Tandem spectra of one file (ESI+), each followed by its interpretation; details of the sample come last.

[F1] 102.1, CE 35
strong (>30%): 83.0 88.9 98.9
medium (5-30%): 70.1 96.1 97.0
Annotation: Ion formula probably C5H12NO+. Elutes at 2496 s.

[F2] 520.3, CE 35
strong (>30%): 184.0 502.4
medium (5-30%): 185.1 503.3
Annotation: Ion formula probably C26H51NO7P+. Elutes at 2428 s.

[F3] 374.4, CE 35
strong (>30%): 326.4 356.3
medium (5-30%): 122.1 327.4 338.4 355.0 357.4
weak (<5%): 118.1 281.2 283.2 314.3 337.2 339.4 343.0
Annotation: Ion formula probably C22H48NO3+. This scan alone may not settle the call. Elutes at 2469 s.

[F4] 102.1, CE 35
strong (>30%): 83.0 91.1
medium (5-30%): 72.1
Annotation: Ion formula C5H12NO+; adduct and structure open. This scan alone may not settle the call. Elutes at 2472 s.

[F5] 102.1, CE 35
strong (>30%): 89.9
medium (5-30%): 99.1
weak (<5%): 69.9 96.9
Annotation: Ion formula probably C5H12NO+. This scan alone may not settle the call. Elutes at 2508 s.

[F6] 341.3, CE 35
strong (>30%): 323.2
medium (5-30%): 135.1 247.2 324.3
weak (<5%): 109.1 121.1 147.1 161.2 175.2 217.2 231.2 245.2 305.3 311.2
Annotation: Ion formula probably C20H37O2S+. This scan alone may not settle the call. Elutes at 2543 s.

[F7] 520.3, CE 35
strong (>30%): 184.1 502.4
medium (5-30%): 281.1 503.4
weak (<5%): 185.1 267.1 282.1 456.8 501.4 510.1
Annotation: A weak lead: LPC 18:2, C26H50NO7P, [M+H]+. This scan alone may not settle the call. (p = 0.57). Elutes at 2433 s.

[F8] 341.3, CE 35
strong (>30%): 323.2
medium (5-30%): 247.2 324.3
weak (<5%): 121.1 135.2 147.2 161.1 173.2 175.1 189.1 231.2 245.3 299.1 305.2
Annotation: Ion formula probably C20H37O2S+. This scan alone may not settle the call. Elutes at 2551 s.

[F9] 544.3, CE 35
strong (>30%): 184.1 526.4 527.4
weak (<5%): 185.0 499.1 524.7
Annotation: Ion formula probably C28H51NO7P+. This scan alone may not settle the call. Elutes at 2461 s.

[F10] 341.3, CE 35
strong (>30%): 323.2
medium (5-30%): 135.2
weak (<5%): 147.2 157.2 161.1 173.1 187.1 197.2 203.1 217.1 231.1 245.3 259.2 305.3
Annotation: Ion formula probably C20H37O2S+. This scan alone may not settle the call. (p = 0.73). Elutes at 2554 s.
Candidates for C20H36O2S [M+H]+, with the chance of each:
  2-[(9Z,12Z)-octadeca-9,12-dienyl]sulfanylacetic acid, CCCCCC=CCC=CCCCCCCCCSCC(=O)O, p=11%
  none of these, p=89%

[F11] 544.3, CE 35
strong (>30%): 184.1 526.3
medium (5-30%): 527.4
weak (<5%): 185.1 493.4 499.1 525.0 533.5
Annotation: Ion formula probably C28H51NO7P+. Class: Glycerophospholipids. This scan alone may not settle the call. (p = 0.71). Elutes at 2464 s.

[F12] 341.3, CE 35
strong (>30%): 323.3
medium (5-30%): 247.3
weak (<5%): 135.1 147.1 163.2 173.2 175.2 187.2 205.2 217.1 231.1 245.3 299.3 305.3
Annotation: Ion formula probably C20H37O2S+. This scan alone may not settle the call. Elutes at 2541 s.

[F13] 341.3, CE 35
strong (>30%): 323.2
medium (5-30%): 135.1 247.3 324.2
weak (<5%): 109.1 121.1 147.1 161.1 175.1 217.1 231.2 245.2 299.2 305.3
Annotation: Ion formula probably C20H37O2S+. This scan alone may not settle the call. Elutes at 2545 s.

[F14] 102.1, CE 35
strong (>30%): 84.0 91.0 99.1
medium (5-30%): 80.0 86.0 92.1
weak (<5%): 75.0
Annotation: Ion formula probably C5H12NO+. Elutes at 2505 s.

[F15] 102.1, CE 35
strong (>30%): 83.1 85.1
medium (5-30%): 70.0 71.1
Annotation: Ion formula probably C5H12NO+. This scan alone may not settle the call. Elutes at 2571 s.

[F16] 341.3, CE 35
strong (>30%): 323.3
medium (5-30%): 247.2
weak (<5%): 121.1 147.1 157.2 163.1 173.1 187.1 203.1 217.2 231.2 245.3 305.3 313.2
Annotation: Ion formula probably C20H37O2S+. This scan alone may not settle the call. Elutes at 2560 s.

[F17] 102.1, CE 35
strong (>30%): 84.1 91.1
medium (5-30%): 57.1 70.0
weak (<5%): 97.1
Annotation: Ion formula probably C5H12NO+. (p = 0.64). Elutes at 2494 s.

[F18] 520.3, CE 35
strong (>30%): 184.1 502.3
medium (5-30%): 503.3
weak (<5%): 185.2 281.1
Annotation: Ion formula probably C26H51NO7P+. This scan alone may not settle the call. Elutes at 2427 s.

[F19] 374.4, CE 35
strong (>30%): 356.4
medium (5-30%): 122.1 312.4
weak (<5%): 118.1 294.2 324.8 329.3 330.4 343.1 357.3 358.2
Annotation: Ion formula probably C22H48NO3+. This scan alone may not settle the call. Elutes at 2473 s.

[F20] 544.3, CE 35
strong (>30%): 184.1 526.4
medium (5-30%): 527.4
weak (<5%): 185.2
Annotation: Ion formula probably C28H51NO7P+. This scan alone may not settle the call. Elutes at 2459 s.

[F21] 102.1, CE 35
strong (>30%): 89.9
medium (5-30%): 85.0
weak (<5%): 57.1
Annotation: Ion formula C5H12NO+; adduct and structure open. This scan alone may not settle the call. Elutes at 2549 s.

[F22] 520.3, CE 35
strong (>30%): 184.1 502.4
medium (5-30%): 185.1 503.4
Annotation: Ion formula probably C26H51NO7P+. This scan alone may not settle the call. Elutes at 2425 s.

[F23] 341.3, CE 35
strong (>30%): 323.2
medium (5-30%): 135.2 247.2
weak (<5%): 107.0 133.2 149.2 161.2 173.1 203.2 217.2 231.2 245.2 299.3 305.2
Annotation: Ion formula probably C20H37O2S+. This scan alone may not settle the call. (p = 0.73). Elutes at 2563 s.
Candidates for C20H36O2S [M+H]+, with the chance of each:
  2-[(9Z,12Z)-octadeca-9,12-dienyl]sulfanylacetic acid, CCCCCC=CCC=CCCCCCCCCSCC(=O)O, p=11%
  none of these, p=89%

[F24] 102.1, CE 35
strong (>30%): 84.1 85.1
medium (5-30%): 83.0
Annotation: Ion formula probably C5H12NO+. Elutes at 2470 s.

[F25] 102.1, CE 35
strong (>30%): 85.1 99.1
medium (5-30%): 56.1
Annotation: Ion formula C5H12NO+; adduct and structure open. This scan alone may not settle the call. Elutes at 2546 s.

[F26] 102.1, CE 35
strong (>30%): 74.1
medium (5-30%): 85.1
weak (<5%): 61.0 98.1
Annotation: Ion formula probably C5H12NO+. This scan alone may not settle the call. Elutes at 2510 s.

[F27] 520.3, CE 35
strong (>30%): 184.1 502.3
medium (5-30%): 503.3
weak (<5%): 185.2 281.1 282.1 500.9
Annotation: Ion formula probably C26H51NO7P+. This scan alone may not settle the call. (p = 0.71). Elutes at 2430 s.

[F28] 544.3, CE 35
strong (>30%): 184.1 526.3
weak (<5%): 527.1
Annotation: Ion formula probably C28H51NO7P+. This scan alone may not settle the call. (p = 0.75). Elutes at 2428 s.

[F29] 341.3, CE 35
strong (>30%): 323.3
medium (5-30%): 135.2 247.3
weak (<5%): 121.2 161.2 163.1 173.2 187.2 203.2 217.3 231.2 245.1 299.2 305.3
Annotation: Ion formula probably C20H37O2S+. This scan alone may not settle the call. Elutes at 2557 s.

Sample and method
Listed for the study as a whole: Physcomitrium patens, blank sample
Instrument: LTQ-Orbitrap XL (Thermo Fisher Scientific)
Run details: treatment: control; strain: Gransden; organism: Physcomitrium patens; tissue: gametophore
Data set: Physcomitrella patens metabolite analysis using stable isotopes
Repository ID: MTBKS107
